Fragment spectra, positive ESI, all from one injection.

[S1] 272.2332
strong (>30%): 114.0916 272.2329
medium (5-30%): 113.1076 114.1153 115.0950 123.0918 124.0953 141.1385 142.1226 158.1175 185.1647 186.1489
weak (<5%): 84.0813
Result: Small ions: 141.1385 C8H17N2+, 113.1076 C6H13N2+. Formula candidates: C14H30N3O2+ (score 0.27, explains 84%). tR 31 s.

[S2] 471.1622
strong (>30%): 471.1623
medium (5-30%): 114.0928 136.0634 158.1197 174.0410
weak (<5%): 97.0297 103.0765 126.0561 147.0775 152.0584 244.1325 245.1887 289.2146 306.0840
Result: Small ions: 126.0561 C6H8NO2+, 103.0765 C5H11O2+. tR 26 s.

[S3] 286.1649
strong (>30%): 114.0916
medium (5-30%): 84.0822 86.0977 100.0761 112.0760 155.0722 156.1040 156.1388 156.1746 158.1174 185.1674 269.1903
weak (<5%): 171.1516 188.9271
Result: Small ions: 156.1746 C10H22N+, 156.1388 C9H18NO+, 100.0761 C5H10NO+. Formula candidates: C14H24NO5+ (score 0.62, explains 53%). tR 37 s.

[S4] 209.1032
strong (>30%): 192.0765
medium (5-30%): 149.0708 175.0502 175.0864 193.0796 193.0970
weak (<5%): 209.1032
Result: Losses from the precursor: NH3 to 192.0765. Ion C9H13N4O2+, likely [M+H]+ of C9H12N4O2; structure open. Confidence 0.72. tR 41 s.
Structure candidates for C9H12N4O2 [M+H]+, most likely first: [3-(carbamoylamino)-4-methylphenyl]urea, Cc1ccc(NC(N)=O)cc1NC(N)=O (41%); [3-(carbamoylamino)-2-methylphenyl]urea, Cc1c(NC(N)=O)cccc1NC(N)=O (3%); something else (56%)

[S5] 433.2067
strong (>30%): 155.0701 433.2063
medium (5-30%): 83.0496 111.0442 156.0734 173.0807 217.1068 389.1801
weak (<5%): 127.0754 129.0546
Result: Tentatively 1,4,7,14,17,20-hexaoxacyclohexacosane-8,13,21,26-tetrone, O=C1CCCCC(=O)OCCOCCOC(=O)CCCCC(=O)OCCOCCO1 (C20H32O10, [M+H]+). Likely class: Carboxylic acids and derivatives. Confidence 0.67. tR 52 s.
Structure candidates for C20H32O10 [M+H]+, most likely first: 1,4,7,14,17,20-hexaoxacyclohexacosane-8,13,21,26-tetrone, O=C1CCCCC(=O)OCCOCCOC(=O)CCCCC(=O)OCCOCCO1 (67%); something else (33%)

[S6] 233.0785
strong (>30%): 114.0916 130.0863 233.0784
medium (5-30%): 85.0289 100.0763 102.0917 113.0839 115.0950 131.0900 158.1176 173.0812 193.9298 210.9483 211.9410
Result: Small ions: 102.0917 C5H12NO+, 100.0763 C5H10NO+, 85.0289 C4H5O2+. tR 33 s.

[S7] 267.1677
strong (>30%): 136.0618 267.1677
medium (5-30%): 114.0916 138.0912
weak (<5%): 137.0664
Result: Ion C12H24N2NaO3+, likely [M+Na]+ of C12H24N2O3; structure open. Another ion of the same compound would help confirm this. Confidence 0.72. tR 40 s.

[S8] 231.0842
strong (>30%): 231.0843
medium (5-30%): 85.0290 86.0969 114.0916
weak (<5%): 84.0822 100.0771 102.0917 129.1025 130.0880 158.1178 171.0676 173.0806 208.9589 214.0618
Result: Ion C9H12N4NaO2+, likely [M+Na]+ of C9H12N4O2; structure open. A better scan would help confirm this. Confidence 0.77. tR 38 s.

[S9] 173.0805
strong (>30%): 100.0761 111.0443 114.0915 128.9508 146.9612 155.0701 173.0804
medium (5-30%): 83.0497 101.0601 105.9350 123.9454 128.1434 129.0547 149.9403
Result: Ion formula probably C8H13O4+. tR 34 s.

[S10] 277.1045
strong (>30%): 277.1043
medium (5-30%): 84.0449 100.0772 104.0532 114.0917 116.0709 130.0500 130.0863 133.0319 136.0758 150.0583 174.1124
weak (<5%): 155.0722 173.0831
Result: Small ions: 130.0500 C5H8NO3+, 116.0709 C5H10NO2+, 114.0917 C6H12NO+, 84.0449 C4H6NO+. Possible markers: 84.0449 (glutamate or glutamine fragment). tR 45 s.

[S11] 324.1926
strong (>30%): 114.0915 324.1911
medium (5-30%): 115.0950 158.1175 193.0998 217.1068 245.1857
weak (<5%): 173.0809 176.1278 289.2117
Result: Ion C16H26N3O4+, likely [M+H]+ of C16H25N3O4; structure open. Confidence 0.87. tR 41 s.

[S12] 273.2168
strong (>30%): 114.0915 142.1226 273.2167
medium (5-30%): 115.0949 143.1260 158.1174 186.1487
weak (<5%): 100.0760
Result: Formula candidates: C14H29N2O3+ (score 0.82, explains 79%). If right, neutral C14H28N2O3, [M+H]+. tR 25 s.

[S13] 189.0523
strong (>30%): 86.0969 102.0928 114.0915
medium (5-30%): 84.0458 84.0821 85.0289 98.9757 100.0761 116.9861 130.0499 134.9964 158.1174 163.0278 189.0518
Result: Small ions: 130.0499 C5H8NO3+, 100.0761 C5H10NO+, 85.0289 C4H5O2+. tR 29 s.

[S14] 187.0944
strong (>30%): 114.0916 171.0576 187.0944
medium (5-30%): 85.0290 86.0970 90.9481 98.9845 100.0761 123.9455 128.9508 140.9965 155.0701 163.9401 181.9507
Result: Likely inorganic or metal-containing ion. A better scan would help confirm this. Confidence 0.78. tR 37 s.

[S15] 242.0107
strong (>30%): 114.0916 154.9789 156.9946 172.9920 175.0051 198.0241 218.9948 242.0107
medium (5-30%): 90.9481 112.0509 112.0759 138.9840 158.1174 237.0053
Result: Likely iron adduct ion: FeC8H12NO4+. Confidence 0.91. tR 54 s.

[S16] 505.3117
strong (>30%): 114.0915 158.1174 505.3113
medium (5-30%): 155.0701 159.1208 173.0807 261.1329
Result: Ion formula probably C24H45N2O9+. Confidence 0.50. tR 43 s.

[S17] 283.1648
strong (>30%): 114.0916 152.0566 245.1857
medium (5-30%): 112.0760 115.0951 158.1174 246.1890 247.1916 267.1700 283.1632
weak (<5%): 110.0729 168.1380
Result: Ion formula probably C14H23N2O4+. The call may need more than this one scan. Much of the strong signal is not assigned to this ion. tR 36 s.

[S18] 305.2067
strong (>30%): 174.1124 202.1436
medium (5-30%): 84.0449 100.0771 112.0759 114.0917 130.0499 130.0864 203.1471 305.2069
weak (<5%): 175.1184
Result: Small ions: 130.0499 C5H8NO3+, 84.0449 C4H6NO+. Formula candidates: C14H29N2O5+ (score 0.45, explains 62%). tR 47 s.

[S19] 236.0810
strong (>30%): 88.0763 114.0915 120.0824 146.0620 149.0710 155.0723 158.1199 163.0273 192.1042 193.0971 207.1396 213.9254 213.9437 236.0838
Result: Small ions: 88.0763 C4H10NO+. tR 36 s.

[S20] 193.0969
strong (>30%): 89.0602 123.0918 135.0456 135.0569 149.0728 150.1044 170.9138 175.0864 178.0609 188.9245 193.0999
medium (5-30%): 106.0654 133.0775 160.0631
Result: Losses from the precursor: H2O to 175.0864. Small ions: 123.0918 C7H11N2+, 106.0654 C7H8N+, 89.0602 C4H9O2+. Possible markers: 89.0602 (polyethylene glycol unit). tR 29 s.

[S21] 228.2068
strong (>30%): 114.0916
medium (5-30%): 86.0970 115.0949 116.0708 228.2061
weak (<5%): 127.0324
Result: Ion formula probably C12H26N3O+. Confidence 0.68. tR 44 s.

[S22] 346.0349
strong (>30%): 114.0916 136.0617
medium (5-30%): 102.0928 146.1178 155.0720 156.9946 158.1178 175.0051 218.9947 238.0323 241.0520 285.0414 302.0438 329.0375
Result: Likely iron adduct ion: FeC12H18O8+. A better scan would help confirm this. Confidence 0.78. tR 54 s.

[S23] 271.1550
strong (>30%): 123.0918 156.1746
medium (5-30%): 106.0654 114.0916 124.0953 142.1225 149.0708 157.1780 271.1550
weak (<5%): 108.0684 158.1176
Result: Ion C15H19N4O+, likely [M+H]+ of C15H18N4O; structure open. Confidence 0.70. tR 47 s.
Structure candidates for C15H18N4O [M+H]+, most likely first: 1,3-bis(5-amino-2-methylphenyl)urea, Cc1ccc(N)cc1NC(=O)Nc1cc(N)ccc1C (45%); 1,3-bis(3-amino-4-methylphenyl)urea, Cc1ccc(NC(=O)Nc2ccc(C)c(N)c2)cc1N (5%); 1,3-bis(3-amino-2-methylphenyl)urea, Cc1c(N)cccc1NC(=O)Nc1cccc(N)c1C (3%); something else (47%)

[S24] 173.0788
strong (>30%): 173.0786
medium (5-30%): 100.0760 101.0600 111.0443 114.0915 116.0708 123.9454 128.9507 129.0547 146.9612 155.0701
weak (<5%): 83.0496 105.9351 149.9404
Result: Small ions: 116.0708 C5H10NO2+, 101.0600 C5H9O2+, 100.0760 C5H10NO+. tR 27 s.

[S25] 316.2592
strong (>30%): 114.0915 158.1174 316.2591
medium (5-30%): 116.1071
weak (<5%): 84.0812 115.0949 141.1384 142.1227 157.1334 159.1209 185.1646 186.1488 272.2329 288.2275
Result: Small ions: 141.1384 C8H17N2+. Formula candidates: C16H34N3O3+ (score 0.34, explains 87%). tR 28 s.

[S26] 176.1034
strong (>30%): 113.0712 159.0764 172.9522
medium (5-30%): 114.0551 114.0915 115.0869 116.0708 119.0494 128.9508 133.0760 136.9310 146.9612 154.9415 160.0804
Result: Losses from the precursor: NH3 to 159.0764. Tentatively Citrulline, NC(=O)NCCCC(N)C(=O)O (C6H13N3O3, [M+H]+). Likely class: Carboxylic acids and derivatives. Confidence 0.65. tR 49 s.
Structure candidates for C6H13N3O3 [M+H]+, most likely first: Citrulline, NC(=O)NCCCC(N)C(=O)O (65%); something else (35%)

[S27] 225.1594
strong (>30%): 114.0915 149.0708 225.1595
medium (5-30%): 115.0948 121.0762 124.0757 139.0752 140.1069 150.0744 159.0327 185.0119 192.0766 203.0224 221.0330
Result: Ion C12H21N2O2+, likely [M+H]+ of C12H20N2O2; structure open. Confidence 0.82. tR 43 s.

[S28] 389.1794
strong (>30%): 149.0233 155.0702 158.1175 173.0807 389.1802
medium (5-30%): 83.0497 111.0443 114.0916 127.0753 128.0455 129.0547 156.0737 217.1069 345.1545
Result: Tentatively 1,4,7,14,17-pentaoxacyclotricosane-8,13,18,23-tetrone, O=C1CCCCC(=O)OCCOC(=O)CCCCC(=O)OCCOCCO1 (C18H28O9, [M+H]+). Confidence 0.63. tR 32 s.
Structure candidates for C18H28O9 [M+H]+, most likely first: 1,4,7,14,17-pentaoxacyclotricosane-8,13,18,23-tetrone, O=C1CCCCC(=O)OCCOC(=O)CCCCC(=O)OCCOCCO1 (63%); something else (37%)

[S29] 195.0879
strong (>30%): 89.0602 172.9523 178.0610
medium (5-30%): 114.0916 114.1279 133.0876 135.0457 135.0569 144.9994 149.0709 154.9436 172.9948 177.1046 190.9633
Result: Losses from the precursor: NH3 to 178.0610. Ion formula C8H11N4O2+; adduct and structure open. Much of the strong signal is not assigned to this ion. tR 41 s.

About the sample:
Sample origin: Homo sapiens
MS platform: Q Exactive
Study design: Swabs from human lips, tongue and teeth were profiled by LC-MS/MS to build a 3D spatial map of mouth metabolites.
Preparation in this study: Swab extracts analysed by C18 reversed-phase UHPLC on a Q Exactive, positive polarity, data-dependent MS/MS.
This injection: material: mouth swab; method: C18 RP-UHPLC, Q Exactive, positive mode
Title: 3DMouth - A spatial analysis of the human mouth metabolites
